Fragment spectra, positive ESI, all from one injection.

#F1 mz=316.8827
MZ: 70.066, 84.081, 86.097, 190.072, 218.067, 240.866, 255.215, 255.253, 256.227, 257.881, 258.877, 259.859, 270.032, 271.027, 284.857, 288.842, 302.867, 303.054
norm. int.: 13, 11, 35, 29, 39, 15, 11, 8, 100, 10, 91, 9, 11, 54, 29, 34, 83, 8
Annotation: Likely inorganic or metal-containing ion. Eluted at 178 s.

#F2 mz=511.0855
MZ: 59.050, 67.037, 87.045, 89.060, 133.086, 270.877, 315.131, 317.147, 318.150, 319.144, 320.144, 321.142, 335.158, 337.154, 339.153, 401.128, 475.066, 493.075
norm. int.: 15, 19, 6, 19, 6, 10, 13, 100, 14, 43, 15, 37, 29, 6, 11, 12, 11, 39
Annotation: Mass differences fit 2 H2O to 475.066. Small ions: 133.086 C6H13O3+, 89.060 C4H9O2+, 87.045 C4H7O2+, 59.050 C3H7O+. Commonly read as 89.060 (polyethylene glycol unit), though other structures fit. Formula: undetermined. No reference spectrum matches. Eluted at 842 s.

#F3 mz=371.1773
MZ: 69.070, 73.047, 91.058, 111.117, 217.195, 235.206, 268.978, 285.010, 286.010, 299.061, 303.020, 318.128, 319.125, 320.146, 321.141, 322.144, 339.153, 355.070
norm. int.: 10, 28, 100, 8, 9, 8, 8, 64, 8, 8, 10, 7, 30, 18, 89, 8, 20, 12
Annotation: Mass differences fit CH4O to 339.153. Small ions: 111.117 C8H15+, 69.070 C5H9+. Formula: undetermined. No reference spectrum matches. Eluted at 856 s.

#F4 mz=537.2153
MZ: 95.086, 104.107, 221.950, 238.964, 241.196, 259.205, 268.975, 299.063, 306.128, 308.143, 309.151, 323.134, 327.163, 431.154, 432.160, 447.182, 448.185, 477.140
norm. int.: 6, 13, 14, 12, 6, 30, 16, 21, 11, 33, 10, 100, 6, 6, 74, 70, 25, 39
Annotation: Small ions: 104.107 C5H14NO+, 95.086 C7H11+. Formula: undetermined. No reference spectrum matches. Eluted at 1081 s.

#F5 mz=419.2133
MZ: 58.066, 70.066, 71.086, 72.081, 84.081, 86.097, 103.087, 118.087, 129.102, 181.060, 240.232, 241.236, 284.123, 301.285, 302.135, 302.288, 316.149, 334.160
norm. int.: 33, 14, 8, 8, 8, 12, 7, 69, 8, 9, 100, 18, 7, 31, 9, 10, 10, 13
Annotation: Small ions: 129.102 C6H13N2O+, 118.087 C5H12NO2+, 103.087 C4H11N2O+, 86.097 C5H12N+, 84.081 C5H10N+, 72.081 C4H10N+, 71.086 C5H11+, 70.066 C4H8N+, 58.066 C3H8N+. Tentative formulas, best first: C17H31N4O8+ (score 0.11, explains 65%). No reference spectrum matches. Eluted at 81 s.

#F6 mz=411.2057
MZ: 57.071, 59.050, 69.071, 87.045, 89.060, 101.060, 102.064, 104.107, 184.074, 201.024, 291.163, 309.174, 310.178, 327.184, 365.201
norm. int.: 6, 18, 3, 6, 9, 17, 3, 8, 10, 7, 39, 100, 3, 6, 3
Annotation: Small ions: 104.107 C5H14NO+, 101.060 C5H9O2+, 89.060 C4H9O2+, 87.045 C4H7O2+. Tentative formulas, best first: C19H31N4O4S+ (score 0.34, explains 80%). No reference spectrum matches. Eluted at 1123 s.

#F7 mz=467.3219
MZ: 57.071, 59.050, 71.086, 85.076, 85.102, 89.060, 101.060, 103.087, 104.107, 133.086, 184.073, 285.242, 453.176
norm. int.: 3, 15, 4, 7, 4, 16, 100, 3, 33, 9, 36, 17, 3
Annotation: Small ions: 133.086 C6H13O3+, 104.107 C5H14NO+, 101.060 C5H9O2+, 89.060 C4H9O2+, 85.076 C4H9N2+, 59.050 C3H7O+. Commonly read as 104.107 (choline), 89.060 (polyethylene glycol unit), though other structures fit. Formula: undetermined. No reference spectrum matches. Eluted at 1000 s.

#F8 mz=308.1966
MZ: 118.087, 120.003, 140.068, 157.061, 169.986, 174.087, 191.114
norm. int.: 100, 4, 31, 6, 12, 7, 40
label: C5H12NO2+, -, -, C6H9N2O3+, -, C6H12N3O3+, -
Annotation: Best ion formula, uncertain: C16H26N3O3+. Eluted at 45 s.

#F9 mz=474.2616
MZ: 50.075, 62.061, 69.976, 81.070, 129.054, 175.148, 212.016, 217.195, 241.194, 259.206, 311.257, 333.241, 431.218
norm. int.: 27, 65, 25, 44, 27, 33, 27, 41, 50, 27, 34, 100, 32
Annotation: Best ion formula, uncertain: C23H41NO7P+. This scan alone may not settle the call. Eluted at 530 s.

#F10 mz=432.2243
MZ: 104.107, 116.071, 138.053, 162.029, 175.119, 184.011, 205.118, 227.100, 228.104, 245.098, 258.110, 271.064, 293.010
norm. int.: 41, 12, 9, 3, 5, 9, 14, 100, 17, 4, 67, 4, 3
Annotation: Small ions: 116.071 C5H10NO2+, 104.107 C5H14NO+. Commonly read as 104.107 (choline), though other structures fit. Formula: undetermined. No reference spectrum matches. Eluted at 48 s.

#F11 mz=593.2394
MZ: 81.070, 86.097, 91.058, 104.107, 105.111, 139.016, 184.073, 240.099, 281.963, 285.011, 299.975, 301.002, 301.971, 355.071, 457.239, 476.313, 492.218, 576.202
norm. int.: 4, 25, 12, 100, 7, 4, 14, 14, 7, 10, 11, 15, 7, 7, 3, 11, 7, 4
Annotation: Small ions: 104.107 C5H14NO+, 86.097 C5H12N+. Commonly read as 104.107 (choline), though other structures fit. Formula: undetermined. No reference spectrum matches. Eluted at 1011 s.

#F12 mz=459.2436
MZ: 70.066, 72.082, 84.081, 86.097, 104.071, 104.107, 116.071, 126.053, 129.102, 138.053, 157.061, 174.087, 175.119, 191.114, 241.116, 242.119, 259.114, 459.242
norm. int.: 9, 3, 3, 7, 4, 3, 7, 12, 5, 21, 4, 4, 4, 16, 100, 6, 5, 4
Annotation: Small ions: 129.102 C6H13N2O+, 116.071 C5H10NO2+, 86.097 C5H12N+, 70.066 C4H8N+. Formula: undetermined. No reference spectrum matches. Eluted at 51 s.

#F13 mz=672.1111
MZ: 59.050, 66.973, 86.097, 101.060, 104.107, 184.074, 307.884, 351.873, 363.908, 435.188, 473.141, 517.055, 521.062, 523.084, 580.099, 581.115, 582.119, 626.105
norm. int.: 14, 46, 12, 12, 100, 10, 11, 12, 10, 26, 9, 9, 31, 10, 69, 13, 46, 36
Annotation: Small ions: 104.107 C5H14NO+, 101.060 C5H9O2+, 86.097 C5H12N+, 59.050 C3H7O+. Commonly read as 104.107 (choline), though other structures fit. Formula: undetermined. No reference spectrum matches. Eluted at 1089 s.

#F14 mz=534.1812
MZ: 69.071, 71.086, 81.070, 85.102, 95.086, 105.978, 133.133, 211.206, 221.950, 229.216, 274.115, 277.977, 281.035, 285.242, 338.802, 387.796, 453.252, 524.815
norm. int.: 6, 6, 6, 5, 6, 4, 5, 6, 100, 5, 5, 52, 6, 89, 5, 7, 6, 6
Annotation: Small ions: 95.086 C7H11+, 85.102 C6H13+, 81.070 C6H9+, 71.086 C5H11+, 69.071 C5H9+. Formula: undetermined. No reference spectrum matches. Eluted at 971 s.

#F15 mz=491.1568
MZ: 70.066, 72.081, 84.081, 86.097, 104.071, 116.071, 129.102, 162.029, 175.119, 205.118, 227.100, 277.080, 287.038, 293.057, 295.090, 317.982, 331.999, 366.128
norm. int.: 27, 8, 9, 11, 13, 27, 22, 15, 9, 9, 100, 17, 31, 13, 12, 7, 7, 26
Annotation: Small ions: 116.071 C5H10NO2+, 104.071 C4H10NO2+, 86.097 C5H12N+, 84.081 C5H10N+, 72.081 C4H10N+, 70.066 C4H8N+. Commonly read as 70.066 (proline immonium), though other structures fit. Formula: undetermined. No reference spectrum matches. Eluted at 52 s.

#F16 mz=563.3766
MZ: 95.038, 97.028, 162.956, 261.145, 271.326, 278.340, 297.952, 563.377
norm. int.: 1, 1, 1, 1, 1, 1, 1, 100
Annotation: The ion is C27H56NaO10+. This ion alone may not settle the call. Eluted at 242 s.

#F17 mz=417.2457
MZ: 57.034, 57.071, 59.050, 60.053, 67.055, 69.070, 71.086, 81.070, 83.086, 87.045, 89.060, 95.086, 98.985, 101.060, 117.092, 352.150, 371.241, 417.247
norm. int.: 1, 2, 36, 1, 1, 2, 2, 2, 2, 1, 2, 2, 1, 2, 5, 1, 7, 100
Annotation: Mass differences fit CH2O2 to 371.241. Small ions: 117.092 C6H13O2+, 89.060 C4H9O2+, 69.070 C5H9+, 59.050 C3H7O+, 57.071 C4H9+. Tentative formulas, best first: C25H37O3S+ (score 0.50, explains 86%). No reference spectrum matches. Eluted at 1166 s.

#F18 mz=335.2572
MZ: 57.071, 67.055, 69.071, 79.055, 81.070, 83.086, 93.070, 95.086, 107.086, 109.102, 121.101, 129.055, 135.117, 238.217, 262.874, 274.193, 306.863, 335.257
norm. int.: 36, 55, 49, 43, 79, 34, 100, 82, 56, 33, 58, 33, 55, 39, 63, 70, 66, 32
label: C4H9+, C5H7+, C5H9+, C6H7+, C6H9+, C6H11+, C7H9+, C7H11+, C8H11+, C8H13+, C9H13+, C6H9O3+, C10H15+, -, -, C18H26O2+•, -, C21H35O3+ precursor
Annotation: A weak lead: MG 18:3, C21H36O4, [M+H-H2O]+. Eluted at 1082 s.

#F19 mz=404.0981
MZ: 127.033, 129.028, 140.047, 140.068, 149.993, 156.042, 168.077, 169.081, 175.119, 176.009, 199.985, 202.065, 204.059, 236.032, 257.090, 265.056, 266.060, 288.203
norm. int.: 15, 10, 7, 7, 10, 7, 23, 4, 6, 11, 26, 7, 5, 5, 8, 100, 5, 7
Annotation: Small ions: 168.077 C7H10N3O2+. Tentative formulas, best first: C17H18ClF3N3O3+ (score 0.47, explains 89%). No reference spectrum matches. Eluted at 48 s.

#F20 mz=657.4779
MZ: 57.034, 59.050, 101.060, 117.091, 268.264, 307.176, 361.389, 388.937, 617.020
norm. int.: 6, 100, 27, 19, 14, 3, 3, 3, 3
label: C3H5O+, C3H7O+, C5H9O2+, C6H13O2+, -, -, -, -, -
Annotation: [M+H]+ of C33H68O12, probably PPG (11), CC(O)COC(C)COC(C)COC(C)COC(C)COC(C)COC(C)COC(C)COC(C)COC(C)COC(C)CO. Likely class: Organooxygen compounds. Eluted at 824 s.
Structure candidates for C33H68O12 [M+H]+, most likely first: PPG (11), CC(O)COC(C)COC(C)COC(C)COC(C)COC(C)COC(C)COC(C)COC(C)COC(C)COC(C)CO 90%; other 10%

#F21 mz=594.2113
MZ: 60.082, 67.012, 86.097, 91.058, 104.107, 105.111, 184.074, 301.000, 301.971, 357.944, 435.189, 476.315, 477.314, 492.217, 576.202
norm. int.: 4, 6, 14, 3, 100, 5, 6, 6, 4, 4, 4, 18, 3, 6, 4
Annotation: Small ions: 104.107 C5H14NO+, 86.097 C5H12N+. Commonly read as 104.107 (choline), though other structures fit. Tentative formulas, best first: C27H36N3O10S+ (score 0.21, explains 72%). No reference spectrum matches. Eluted at 1100 s.

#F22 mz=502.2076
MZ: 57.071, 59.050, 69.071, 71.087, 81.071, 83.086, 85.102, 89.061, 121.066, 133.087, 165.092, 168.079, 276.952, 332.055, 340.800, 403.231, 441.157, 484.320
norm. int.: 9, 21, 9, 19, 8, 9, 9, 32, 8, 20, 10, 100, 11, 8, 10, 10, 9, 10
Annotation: Tentative formulas, best first: C26H32NO9+ (score 0.61, explains 43%). Under C26H32NO9+: peaks explained: 441.157 C24H25O8+, 165.092 C10H13O2+, 133.087 C6H13O3+, 121.066 C8H9O+, 89.061 C4H9O2+, 85.102 C6H13+, 83.086 C6H11+, 81.071 C6H9+, 71.087 C5H11+, 69.071 C5H9+, 59.050 C3H7O+, 57.071 C4H9+. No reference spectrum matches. Eluted at 1151 s.

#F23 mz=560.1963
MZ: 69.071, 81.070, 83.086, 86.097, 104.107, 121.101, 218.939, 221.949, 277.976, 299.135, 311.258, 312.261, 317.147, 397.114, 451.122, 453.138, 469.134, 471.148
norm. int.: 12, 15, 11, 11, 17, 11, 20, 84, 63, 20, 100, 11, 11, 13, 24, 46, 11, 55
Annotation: Mass differences fit C3H9NO2 to 469.134. Small ions: 121.101 C9H13+, 104.107 C5H14NO+, 86.097 C5H12N+, 83.086 C6H11+, 81.070 C6H9+, 69.071 C5H9+. Commonly read as 104.107 (choline), though other structures fit. Formula: undetermined. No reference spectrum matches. Eluted at 1133 s.

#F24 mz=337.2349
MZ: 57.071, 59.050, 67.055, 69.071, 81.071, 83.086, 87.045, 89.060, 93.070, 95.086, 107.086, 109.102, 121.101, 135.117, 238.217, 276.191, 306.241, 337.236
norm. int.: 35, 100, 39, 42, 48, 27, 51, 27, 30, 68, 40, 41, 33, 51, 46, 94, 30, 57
label: C4H9+, C3H7O+, C5H7+, C5H9+, C6H9+, C6H11+, C4H7O2+, -, C7H9+, C7H11+, C8H11+, C8H13+, C9H13+, C10H15+, -, -, -, C18H34NaO4+ precursor
Annotation: Best ion formula, uncertain: C18H34NaO4+. The call may need more than this one scan. Eluted at 1071 s.

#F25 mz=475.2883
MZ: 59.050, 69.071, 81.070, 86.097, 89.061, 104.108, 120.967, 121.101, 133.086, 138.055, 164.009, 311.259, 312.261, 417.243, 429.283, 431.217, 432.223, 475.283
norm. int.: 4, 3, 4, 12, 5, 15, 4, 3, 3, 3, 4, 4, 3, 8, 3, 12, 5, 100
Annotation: Small ions: 138.055 C7H8NO2+, 133.086 C6H13O3+, 104.108 C5H14NO+, 89.061 C4H9O2+, 86.097 C5H12N+, 81.070 C6H9+, 69.071 C5H9+, 59.050 C3H7O+. Commonly read as 133.086 (polyethylene glycol unit), 104.108 (choline), 89.061 (polyethylene glycol unit), though other structures fit. Formula: undetermined. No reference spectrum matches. Eluted at 1013 s.

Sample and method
Source: Bathymodiolus puteoserpentis
Mass spectrometer: Q Exactive
Preparation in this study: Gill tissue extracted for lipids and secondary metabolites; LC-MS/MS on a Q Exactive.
This injection: material: gill tissue
Data set: Bathymodiolus comp
MassIVE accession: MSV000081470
